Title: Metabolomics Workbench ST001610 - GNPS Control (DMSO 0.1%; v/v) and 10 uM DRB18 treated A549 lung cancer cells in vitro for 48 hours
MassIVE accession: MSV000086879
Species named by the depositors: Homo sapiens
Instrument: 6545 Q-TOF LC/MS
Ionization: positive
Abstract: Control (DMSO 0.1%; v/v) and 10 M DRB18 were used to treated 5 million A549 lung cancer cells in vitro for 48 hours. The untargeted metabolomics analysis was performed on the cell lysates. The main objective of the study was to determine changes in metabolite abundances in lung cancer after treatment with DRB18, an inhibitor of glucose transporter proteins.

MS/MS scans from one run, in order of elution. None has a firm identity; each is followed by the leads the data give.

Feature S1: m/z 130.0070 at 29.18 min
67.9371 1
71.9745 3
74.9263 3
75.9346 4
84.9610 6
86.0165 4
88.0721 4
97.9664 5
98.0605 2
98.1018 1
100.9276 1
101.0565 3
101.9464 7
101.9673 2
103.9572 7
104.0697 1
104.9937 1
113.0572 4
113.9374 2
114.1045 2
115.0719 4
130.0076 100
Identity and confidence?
Precursor loses CO2 to 86.0165. Formula: undetermined. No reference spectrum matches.

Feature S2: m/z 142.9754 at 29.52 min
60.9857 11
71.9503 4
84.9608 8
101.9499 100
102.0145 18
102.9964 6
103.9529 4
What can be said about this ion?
Reads as inorganic or metal-containing ion.

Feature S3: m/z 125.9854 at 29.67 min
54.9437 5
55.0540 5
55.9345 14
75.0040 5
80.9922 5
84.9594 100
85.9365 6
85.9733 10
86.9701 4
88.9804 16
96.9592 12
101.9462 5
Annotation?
Reads as inorganic or metal-containing ion.
